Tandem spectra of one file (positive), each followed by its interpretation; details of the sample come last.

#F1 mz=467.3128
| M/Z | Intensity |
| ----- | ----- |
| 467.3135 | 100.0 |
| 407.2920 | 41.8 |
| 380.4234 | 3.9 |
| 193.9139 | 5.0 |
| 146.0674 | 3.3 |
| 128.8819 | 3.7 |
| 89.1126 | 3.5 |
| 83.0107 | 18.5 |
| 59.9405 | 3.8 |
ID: Ion formula probably C28H44NaO4+. (p = 0.83). Retention 9.1 min.
Chance of each structure for C28H44O4 [M+Na]+: 16beta-Acetoxy-20,24-dimethyl-12,24-dioxo-25-norscalarane, CCC1(C)CCCC2(C)C1CCC1(C)C3CC(OC(C)=O)C(C(C)=O)CC3(C)C(=O)CC21 (0.12) | CC(=O)OC1CCC2(C)C3CCC4(C)C(CC5CCCCC54C(C)=O)C3CC(C)C2(O)C1 (0.05) | none of these (0.83)

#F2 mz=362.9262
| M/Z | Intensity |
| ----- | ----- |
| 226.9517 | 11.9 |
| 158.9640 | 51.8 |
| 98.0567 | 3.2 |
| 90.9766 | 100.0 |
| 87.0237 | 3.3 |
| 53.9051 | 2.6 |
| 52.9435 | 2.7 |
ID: Likely salt cluster ion: C5H5O10Na6+. (p = 0.94). Retention 11.1 min.

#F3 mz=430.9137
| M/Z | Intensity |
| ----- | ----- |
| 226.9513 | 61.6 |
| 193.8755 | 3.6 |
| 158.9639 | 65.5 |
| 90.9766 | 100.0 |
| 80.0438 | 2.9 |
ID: Likely salt cluster ion: C6H6O12Na7+. (p = 0.84). Retention 9.1 min.

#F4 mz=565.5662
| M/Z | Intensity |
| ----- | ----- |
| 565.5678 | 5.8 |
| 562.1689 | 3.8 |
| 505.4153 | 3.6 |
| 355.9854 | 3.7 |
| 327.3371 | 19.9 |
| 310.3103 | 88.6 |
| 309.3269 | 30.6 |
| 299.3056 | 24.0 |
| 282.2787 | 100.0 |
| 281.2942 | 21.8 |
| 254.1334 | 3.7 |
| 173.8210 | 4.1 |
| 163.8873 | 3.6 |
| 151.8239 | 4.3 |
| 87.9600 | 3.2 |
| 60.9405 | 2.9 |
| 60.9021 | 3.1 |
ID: Likely N-[2-(hexadecanoylamino)ethyl]octadecanamide, CCCCCCCCCCCCCCCCCC(=O)NCCNC(=O)CCCCCCCCCCCCCCC or a close isomer (C36H72N2O2, [M+H]+). Likely class: Fatty Acyls. (p = 0.73). Retention 10.7 min.
Chance of each structure for C36H72N2O2 [M+H]+: N-[2-(hexadecanoylamino)ethyl]octadecanamide, CCCCCCCCCCCCCCCCCC(=O)NCCNC(=O)CCCCCCCCCCCCCCC (0.73) | none of these (0.27)

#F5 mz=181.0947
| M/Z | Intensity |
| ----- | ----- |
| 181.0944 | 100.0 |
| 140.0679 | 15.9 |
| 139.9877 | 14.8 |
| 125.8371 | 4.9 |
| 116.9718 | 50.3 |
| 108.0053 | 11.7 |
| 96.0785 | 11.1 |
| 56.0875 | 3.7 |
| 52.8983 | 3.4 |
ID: Ion formula probably C7H14N2NaO2+. Retention 9.1 min.

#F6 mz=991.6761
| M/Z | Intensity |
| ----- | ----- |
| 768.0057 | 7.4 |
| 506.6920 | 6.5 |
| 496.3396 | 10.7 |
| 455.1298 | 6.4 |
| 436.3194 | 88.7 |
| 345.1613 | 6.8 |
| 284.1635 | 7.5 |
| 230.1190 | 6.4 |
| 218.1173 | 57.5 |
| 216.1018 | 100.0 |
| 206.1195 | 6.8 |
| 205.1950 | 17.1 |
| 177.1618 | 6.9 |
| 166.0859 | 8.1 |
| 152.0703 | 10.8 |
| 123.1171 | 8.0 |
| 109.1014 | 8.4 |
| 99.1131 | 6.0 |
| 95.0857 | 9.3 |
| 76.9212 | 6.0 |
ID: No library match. No confident formula. Low-mass fragments fit 152.0703 C8H10NO2+, 109.1014 C8H13+, 95.0857 C7H11+. Retention 10.3 min.

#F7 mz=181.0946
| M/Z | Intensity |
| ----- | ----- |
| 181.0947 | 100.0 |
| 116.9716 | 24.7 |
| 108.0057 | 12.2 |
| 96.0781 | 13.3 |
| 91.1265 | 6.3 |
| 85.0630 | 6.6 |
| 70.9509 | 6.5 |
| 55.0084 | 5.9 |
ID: The ion is C7H14N2NaO2+. This scan alone may not settle the call. Retention 11.0 min.

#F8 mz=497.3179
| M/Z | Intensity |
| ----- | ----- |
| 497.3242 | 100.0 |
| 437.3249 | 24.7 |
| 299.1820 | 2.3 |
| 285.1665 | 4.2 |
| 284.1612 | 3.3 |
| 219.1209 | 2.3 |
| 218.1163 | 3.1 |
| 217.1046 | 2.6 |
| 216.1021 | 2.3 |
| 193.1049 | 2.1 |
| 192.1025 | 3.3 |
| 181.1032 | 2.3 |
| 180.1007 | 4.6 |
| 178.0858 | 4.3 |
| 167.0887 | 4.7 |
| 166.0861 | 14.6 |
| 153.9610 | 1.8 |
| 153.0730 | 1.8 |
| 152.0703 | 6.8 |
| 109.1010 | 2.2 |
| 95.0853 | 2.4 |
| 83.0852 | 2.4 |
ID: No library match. No confident formula. Low-mass fragments fit 152.0703 C8H10NO2+, 109.1010 C8H13+, 95.0853 C7H11+, 83.0852 C6H11+. Retention 9.4 min.

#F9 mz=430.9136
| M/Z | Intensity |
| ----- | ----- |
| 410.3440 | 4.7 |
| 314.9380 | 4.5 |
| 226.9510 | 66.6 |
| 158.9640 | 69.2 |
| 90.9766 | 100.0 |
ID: Likely salt cluster ion: C6H6O12Na7+. (p = 0.84). Retention 10.4 min.

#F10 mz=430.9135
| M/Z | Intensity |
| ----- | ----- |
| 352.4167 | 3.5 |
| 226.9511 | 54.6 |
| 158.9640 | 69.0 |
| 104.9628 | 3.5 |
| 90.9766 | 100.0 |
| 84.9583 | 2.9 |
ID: Likely salt cluster ion: C6H6O12Na7+. (p = 0.84). Retention 11.1 min.

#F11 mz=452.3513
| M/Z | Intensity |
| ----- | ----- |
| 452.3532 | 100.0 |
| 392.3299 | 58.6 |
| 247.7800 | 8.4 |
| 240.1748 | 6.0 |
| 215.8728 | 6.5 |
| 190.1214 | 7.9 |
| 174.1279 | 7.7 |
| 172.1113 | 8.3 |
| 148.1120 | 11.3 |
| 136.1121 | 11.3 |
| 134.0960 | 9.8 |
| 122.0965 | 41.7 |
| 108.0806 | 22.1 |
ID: C30H46NO2+; most likely C30H45NO2 as [M+H]+. No structure assigned. (p = 0.72). Retention 10.1 min.

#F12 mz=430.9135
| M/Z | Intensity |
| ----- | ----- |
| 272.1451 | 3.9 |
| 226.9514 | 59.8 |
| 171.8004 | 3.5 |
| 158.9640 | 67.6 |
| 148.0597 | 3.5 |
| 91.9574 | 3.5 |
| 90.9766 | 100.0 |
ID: Likely salt cluster ion: C6H6O12Na7+. (p = 0.84). Retention 10.7 min.

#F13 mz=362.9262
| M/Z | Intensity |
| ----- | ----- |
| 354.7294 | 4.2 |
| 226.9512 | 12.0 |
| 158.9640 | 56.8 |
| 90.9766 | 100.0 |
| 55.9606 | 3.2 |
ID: Likely salt cluster ion: C5H5O10Na6+. (p = 0.94). Retention 10.4 min.

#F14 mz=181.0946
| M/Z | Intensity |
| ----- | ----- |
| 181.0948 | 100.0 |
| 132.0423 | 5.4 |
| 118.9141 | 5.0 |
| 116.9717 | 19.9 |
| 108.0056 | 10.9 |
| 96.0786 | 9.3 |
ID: Assigned ions: 108.0056 C3H3NNaO2+, 96.0786 C4H11NNa+. C7H14N2NaO2+; most likely C7H14N2O2 as [M+Na]+. No structure assigned. (p = 0.73). Retention 11.4 min.

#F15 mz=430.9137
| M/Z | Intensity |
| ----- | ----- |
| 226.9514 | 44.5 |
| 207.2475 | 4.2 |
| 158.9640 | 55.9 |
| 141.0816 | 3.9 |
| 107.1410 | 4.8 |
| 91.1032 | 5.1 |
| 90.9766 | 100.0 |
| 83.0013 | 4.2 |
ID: Likely salt cluster ion: C6H6O12Na7+. (p = 0.84). Retention 9.5 min.

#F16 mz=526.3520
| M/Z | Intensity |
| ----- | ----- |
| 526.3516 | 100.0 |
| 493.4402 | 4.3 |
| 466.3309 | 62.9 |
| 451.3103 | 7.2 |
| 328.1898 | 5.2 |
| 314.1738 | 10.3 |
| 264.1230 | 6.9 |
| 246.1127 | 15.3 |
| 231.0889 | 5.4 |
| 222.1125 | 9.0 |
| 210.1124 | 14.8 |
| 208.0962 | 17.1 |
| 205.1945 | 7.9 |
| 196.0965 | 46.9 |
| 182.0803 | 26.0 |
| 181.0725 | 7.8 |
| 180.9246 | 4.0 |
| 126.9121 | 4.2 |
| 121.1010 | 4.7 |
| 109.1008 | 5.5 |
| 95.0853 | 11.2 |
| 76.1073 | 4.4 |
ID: Fragments: 466.3309 C30H44NO3+, 196.0965 C10H14NO3+. Ion formula probably C32H48NO5+. Likely class: Prenol lipids. (p = 0.84). Retention 10.0 min.

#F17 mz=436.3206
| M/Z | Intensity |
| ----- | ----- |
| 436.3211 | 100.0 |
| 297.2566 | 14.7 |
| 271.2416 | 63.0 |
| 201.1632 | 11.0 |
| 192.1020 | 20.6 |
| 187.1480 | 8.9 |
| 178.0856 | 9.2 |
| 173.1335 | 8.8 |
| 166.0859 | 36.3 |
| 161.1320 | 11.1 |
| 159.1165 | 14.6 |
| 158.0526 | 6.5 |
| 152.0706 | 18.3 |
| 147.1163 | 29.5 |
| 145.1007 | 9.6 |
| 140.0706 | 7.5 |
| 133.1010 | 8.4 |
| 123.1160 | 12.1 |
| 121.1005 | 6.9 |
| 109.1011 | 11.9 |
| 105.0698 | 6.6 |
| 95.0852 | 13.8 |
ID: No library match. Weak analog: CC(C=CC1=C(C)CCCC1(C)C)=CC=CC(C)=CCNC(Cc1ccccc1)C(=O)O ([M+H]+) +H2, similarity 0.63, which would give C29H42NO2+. Candidate ion formulas, none certain: C29H42NO2+ 0.86. Low-mass fragments fit 159.1165 C12H15+, 152.0706 C8H10NO2+, 147.1163 C11H15+, 109.1011 C8H13+, 95.0852 C7H11+. Retention 10.1 min.

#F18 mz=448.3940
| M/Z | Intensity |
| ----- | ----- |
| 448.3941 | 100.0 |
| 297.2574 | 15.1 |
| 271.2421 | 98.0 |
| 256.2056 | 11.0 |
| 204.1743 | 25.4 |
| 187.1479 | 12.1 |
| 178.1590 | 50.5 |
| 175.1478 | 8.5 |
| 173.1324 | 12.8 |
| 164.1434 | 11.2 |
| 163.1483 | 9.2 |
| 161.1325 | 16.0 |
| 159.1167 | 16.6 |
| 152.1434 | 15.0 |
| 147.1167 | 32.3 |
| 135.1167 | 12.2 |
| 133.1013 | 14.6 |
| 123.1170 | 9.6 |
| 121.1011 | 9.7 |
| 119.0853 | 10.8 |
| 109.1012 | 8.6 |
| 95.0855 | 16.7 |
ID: Ion formula probably C32H50N+. This ion alone may not settle the call. (p = 0.78). Retention 9.1 min.

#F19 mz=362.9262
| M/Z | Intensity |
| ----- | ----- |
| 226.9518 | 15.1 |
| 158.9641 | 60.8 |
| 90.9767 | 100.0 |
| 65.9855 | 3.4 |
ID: Likely salt cluster ion: C5H5O10Na6+. (p = 0.94). Retention 10.8 min.

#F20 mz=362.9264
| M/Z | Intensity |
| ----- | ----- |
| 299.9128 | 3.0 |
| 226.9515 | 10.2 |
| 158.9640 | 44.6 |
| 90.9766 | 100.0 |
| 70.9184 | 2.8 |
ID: Likely salt cluster ion: C5H5O10Na6+. (p = 0.94). Retention 9.1 min.

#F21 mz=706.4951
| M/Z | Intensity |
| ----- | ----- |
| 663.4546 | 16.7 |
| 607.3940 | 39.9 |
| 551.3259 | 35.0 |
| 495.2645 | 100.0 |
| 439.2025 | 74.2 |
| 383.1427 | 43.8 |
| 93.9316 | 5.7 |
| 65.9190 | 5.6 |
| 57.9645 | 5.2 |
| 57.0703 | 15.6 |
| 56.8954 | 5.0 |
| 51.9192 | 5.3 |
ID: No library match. Candidate ion formulas, none certain: C44H69NO4P+ 0.13. Low-mass fragments fit 57.0703 C4H9+. Retention 10.6 min.

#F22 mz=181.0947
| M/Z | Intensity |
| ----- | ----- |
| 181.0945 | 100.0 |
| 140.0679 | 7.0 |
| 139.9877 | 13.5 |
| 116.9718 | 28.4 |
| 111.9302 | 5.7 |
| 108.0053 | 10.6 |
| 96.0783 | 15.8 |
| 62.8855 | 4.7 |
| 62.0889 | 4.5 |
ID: Ion formula probably C7H14N2NaO2+. Retention 9.4 min.

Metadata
Source given for the study: environmental samples
Acquired on: Q Exactive
Study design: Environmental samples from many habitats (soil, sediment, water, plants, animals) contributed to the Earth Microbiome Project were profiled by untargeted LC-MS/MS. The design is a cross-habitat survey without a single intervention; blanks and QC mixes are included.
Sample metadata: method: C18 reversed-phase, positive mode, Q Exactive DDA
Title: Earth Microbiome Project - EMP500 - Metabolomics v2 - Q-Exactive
